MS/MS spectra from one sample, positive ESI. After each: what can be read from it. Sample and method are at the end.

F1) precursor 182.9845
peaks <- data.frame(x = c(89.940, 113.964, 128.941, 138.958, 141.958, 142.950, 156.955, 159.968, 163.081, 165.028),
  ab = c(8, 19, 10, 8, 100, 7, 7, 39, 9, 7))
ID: Reads as inorganic or metal-containing ion. RT 36 s.

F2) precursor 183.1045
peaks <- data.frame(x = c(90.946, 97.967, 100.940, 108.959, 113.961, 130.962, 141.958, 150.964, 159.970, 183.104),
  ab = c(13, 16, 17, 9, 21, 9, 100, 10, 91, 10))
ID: Reads as inorganic or metal-containing ion. RT 40 s.

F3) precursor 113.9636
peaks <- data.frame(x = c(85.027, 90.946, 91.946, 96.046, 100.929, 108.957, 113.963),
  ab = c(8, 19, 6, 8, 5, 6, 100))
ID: Reads as inorganic or metal-containing ion. RT 88 s.

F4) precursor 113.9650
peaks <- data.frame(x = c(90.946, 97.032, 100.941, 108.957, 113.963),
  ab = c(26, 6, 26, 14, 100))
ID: Likely iron adduct ion: FeC2H4NO+. RT 93 s.

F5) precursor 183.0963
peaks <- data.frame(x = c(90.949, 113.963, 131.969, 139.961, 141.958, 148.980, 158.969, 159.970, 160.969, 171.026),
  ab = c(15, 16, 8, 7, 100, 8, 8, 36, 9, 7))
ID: Reads as inorganic or metal-containing ion. RT 107 s.

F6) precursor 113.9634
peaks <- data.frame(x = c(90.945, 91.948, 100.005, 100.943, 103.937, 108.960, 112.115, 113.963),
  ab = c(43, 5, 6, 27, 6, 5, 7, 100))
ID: Likely iron adduct ion: FeC2H4NO+. RT 133 s.

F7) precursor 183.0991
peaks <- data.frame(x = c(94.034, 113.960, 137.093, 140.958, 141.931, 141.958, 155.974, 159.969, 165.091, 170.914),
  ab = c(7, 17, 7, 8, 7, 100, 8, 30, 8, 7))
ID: Reads as inorganic or metal-containing ion. RT 153 s.

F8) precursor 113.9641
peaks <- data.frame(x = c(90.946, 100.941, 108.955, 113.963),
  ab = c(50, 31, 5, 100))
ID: Likely iron adduct ion: FeC2H4NO+. RT 159 s.

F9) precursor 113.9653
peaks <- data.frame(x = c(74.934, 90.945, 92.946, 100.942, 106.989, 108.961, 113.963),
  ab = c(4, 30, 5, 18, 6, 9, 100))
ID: Likely iron adduct ion: FeC2H4NO+. RT 163 s.

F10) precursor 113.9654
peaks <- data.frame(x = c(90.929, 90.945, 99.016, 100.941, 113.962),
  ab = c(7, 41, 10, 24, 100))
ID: Reads as inorganic or metal-containing ion. RT 192 s.

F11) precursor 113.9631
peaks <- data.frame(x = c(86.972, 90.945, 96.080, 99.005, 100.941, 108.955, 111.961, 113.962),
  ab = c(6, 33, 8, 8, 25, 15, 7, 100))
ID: Reads as inorganic or metal-containing ion. RT 204 s.

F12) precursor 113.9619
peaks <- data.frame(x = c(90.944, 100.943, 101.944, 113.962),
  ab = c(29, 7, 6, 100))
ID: Reads as inorganic or metal-containing ion. RT 224 s.

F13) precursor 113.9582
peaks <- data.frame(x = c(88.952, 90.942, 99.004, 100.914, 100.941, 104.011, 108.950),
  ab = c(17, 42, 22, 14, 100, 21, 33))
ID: Reads as inorganic or metal-containing ion. RT 227 s.

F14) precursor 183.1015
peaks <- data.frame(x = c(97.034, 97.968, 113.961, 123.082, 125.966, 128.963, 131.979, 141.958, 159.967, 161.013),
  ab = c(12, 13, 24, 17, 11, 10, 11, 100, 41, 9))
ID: Tentative composition C10H15O3+. The call may need more than this one scan. Much of the strong signal is not assigned to this ion. RT 238 s.

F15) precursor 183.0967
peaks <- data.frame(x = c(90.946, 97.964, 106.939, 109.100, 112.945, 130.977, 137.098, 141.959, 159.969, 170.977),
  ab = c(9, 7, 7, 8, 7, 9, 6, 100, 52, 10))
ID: Reads as inorganic or metal-containing ion. RT 247 s.

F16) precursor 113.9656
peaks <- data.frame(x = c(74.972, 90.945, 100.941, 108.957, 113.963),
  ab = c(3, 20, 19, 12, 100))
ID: Reads as inorganic or metal-containing ion. This scan alone may not settle the call. RT 270 s.

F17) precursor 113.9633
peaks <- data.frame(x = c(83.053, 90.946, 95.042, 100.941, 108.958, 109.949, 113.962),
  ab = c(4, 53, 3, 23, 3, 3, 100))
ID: Reads as inorganic or metal-containing ion. RT 285 s.

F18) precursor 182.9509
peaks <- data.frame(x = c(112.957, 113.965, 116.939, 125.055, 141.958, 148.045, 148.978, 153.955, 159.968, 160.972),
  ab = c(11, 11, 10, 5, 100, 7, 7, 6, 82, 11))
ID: Reads as inorganic or metal-containing ion. RT 301 s.

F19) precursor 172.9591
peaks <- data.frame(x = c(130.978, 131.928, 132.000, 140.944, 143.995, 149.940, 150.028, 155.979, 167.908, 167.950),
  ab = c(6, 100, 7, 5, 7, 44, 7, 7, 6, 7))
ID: Reads as inorganic or metal-containing ion. RT 312 s.

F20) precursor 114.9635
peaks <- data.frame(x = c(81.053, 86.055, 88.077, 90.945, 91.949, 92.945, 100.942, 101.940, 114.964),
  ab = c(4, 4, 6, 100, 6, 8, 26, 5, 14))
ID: Reads as inorganic or metal-containing ion. RT 313 s.

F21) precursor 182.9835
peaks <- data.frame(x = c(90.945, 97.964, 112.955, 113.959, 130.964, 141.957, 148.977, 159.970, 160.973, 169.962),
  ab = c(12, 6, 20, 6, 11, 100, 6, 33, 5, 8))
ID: Reads as inorganic or metal-containing ion. RT 314 s.

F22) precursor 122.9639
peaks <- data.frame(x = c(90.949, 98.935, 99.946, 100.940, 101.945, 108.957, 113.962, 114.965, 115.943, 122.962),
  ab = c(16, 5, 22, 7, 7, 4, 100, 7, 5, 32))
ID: Reads as inorganic or metal-containing ion. RT 325 s.

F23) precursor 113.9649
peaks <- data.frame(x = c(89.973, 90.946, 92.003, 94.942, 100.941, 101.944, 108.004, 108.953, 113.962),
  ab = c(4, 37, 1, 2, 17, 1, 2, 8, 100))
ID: Likely iron adduct ion: FeC2H4NO+. RT 335 s.

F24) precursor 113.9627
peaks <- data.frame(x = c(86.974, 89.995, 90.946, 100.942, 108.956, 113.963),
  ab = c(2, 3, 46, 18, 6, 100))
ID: Reads as inorganic or metal-containing ion. RT 339 s.

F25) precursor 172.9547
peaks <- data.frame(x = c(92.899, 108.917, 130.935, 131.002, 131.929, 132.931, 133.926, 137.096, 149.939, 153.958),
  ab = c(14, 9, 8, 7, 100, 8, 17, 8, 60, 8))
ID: Reads as inorganic or metal-containing ion. RT 346 s.

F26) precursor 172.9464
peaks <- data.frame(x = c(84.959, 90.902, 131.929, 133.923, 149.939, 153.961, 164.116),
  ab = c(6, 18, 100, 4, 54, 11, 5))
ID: Reads as inorganic or metal-containing ion. RT 352 s.

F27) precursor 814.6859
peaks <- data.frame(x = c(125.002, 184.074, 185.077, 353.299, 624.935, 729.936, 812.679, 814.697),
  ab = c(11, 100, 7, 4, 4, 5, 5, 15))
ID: [M+H]+ of SM 42:2;O2, C47H93N2O6P. What was isolated is the M+1 isotope of that ion. RT 356 s.

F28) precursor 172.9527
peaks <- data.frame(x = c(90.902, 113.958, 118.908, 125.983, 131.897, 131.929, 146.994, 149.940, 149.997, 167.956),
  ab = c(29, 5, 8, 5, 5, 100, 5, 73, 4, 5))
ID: Reads as inorganic or metal-containing ion. RT 358 s.

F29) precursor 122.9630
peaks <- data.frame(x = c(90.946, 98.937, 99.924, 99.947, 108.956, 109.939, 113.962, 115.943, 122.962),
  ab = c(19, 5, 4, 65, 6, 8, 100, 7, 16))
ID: Reads as inorganic or metal-containing ion. RT 359 s.

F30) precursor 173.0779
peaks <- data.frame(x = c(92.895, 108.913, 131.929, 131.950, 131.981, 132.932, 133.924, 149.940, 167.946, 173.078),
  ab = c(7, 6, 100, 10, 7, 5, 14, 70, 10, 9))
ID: Reads as inorganic or metal-containing ion. RT 362 s.

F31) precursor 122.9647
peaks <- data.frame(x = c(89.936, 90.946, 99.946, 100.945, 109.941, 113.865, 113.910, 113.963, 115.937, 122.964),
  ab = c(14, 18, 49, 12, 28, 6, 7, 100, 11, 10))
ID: Reads as inorganic or metal-containing ion. RT 363 s.

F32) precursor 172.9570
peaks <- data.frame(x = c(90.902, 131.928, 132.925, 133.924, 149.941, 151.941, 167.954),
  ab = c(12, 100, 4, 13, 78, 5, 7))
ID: Reads as inorganic or metal-containing ion. RT 368 s.

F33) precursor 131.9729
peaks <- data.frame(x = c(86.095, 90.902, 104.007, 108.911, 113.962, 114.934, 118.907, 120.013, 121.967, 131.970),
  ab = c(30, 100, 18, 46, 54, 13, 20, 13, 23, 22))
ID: Reads as inorganic or metal-containing ion. RT 370 s.

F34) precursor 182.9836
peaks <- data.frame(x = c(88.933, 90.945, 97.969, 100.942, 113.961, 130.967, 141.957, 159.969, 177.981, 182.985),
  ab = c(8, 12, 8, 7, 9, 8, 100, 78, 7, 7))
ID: Reads as inorganic or metal-containing ion. RT 372 s.

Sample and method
Sample metadata: blank or medium control
